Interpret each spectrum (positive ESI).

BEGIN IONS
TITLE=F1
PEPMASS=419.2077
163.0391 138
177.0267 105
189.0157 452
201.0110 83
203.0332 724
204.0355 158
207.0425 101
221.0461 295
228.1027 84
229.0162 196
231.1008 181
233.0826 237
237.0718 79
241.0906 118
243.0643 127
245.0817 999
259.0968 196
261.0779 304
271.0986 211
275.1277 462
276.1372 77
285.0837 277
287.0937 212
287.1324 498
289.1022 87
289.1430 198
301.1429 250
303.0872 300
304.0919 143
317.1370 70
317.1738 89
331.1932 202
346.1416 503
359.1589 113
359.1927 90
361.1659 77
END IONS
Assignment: Fragment formulas: 303.0872 C16H15O6+, 275.1277 C16H19O4+, 261.0779 C14H13O5+, 245.0817 C14H13O4+, 221.0461 C11H9O5+, 203.0332 C11H7O4+. Best ion formula, uncertain: C23H31O7+. Confidence 0.56. RT = 218 s

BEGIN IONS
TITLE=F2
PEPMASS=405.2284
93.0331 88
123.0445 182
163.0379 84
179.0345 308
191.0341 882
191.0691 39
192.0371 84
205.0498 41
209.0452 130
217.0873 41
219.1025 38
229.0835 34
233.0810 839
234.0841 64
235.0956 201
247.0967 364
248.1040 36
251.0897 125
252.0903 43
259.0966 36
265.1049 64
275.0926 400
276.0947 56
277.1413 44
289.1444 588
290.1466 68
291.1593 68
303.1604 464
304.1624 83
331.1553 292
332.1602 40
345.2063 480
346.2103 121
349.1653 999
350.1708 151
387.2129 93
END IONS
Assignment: Peaks explained: 349.1653 C19H25O6+, 289.1444 C17H21O4+, 233.0810 C13H13O4+, 191.0341 C10H7O4+. [M+H]+ of C23H32O6; best candidate, uncertain: CCCC(CC(=O)O)c1c(OC)c(CC=C(C)C)c(O)c2c1OC(C)C(C)C2=O. Likely class: Benzopyrans. Confidence 0.52. RT = 251 s.
Chance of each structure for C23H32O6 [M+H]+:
- CCCC(CC(=O)O)c1c(OC)c(CC=C(C)C)c(O)c2c1OC(C)C(C)C2=O: 52%
- CCCC(CC(=O)O)c1c(O)c2c(c(CC=C(C)C)c1OC)OC(C)C(C)C2=O: 8%
- CCCC(CC(=O)OC)c1c(O)c(CC=C(C)C)c(O)c2c1OC(C)C(C)C2=O: 3%
- none of these: 37%

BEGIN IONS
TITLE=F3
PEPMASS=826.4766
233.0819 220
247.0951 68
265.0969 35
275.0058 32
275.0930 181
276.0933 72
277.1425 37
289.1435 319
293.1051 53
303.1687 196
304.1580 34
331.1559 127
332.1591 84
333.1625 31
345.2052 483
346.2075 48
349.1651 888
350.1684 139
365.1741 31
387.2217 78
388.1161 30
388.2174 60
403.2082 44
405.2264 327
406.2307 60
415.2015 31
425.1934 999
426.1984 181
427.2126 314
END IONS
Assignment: Best ion formula, uncertain: C46H68NO12+. A better scan would help confirm this. Confidence 0.70. RT = 252 s

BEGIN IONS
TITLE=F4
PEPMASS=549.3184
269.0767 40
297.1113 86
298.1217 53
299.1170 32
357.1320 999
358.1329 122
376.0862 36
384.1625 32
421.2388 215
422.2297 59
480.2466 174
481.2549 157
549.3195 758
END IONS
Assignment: [M+Na]+ of C32H46O6; a weak lead is C=C(C)C(CC=C(C)C)CC1(CC=C(C)C)C(=O)C2=C(OC(C)C(C)C2=O)C(C(CCC)CC(=O)O)=C1O or something close to it. Confidence 0.51. RT = 267 s.
Chance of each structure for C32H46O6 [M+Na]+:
- C=C(C)C(CC=C(C)C)CC1(CC=C(C)C)C(=O)C2=C(OC(C)C(C)C2=O)C(C(CCC)CC(=O)O)=C1O: 23%
- C=C(C)CCC1(CC2CC(C(=C)C)C2(C)C)C(=O)C2=C(OC(C)C(C)C2=O)C(C(CCC)CC(=O)O)=C1O: 20%
- C=C(C)C1C(CC2(CC=C(C)C)C(=O)C(C(CCC)CC(=O)O)=C3OC(C)(C)CC(=O)C3=C2O)CC1(C)C: 7%
- C=C(C)CCC(CC1(CC=C(C)C)C(=O)C(C(CCC)CC(=O)O)=C(O)C2=C1OC(C)C(C)C2=O)C(=C)C: 6%
- none of these: 44%

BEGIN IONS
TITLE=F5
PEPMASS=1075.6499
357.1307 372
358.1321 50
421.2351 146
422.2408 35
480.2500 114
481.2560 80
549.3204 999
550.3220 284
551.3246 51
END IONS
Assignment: Ion formula C64H92NaO12+; adduct and structure open. This ion alone may not settle the call. Some main peaks are unassigned, so the spectrum may be mixed. RT = 268 s

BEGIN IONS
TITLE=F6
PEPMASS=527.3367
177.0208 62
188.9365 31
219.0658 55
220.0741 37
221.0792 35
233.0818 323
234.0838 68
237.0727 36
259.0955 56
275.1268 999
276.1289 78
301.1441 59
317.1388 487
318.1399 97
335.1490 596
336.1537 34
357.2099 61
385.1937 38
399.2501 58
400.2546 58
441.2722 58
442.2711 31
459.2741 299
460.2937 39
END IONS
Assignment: Assigned ions: 335.1490 C18H23O6+, 317.1388 C18H21O5+, 275.1268 C16H19O4+, 233.0818 C13H13O4+. [M+H]+ of C32H46O6; a weak lead is C=C(C)C(CC=C(C)C)CC1(CC=C(C)C)C(=O)C2=C(OC(C)C(C)C2=O)C(C(CCC)CC(=O)O)=C1O or something close to it. Confidence 0.51. RT = 300 s.
Chance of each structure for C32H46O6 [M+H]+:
- C=C(C)C(CC=C(C)C)CC1(CC=C(C)C)C(=O)C2=C(OC(C)C(C)C2=O)C(C(CCC)CC(=O)O)=C1O: 32%
- Inophylloidic acid, C=C(C)CCC1(CC2CC(C(=C)C)C2(C)C)C(=O)C(C(CCC)CC(=O)O)=C2OC(C)C(C)C(=O)C2=C1O: 14%
- C=C(C)CCC(CC1(CC=C(C)C)C(=O)C(C(CCC)CC(=O)O)=C(O)C2=C1OC(C)C(C)C2=O)C(=C)C: 12%
- none of these: 42%

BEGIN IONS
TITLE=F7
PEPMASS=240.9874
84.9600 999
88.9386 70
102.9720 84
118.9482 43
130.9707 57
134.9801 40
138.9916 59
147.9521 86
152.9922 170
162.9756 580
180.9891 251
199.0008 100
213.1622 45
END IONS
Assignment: Reads as inorganic or metal-containing ion. Confidence 0.80. RT = 471 s

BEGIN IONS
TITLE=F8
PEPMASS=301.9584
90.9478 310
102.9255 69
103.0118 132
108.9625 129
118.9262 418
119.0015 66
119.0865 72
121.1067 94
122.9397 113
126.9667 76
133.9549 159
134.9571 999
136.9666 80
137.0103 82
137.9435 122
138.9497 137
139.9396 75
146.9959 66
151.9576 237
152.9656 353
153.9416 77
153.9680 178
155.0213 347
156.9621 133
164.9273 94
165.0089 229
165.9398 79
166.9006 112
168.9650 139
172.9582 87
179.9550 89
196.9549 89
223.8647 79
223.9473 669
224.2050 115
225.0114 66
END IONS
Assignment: Reads as inorganic or metal-containing ion. A better scan would help confirm this. Confidence 0.75. RT = 479 s

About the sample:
Acquired on: Maxis II HD Bruker q-TOF
Study design: A spectral library of natural product standards from the NIH NGC collection, analysed by untargeted LC-MS/MS in positive ionization mode. Each run is a pooled well of pure compounds from a 96-well plate, so there are no experimental groups to compare.
Run type: standard
Material: 3-(1-carboxyethenoxy)benzoic acid
Title: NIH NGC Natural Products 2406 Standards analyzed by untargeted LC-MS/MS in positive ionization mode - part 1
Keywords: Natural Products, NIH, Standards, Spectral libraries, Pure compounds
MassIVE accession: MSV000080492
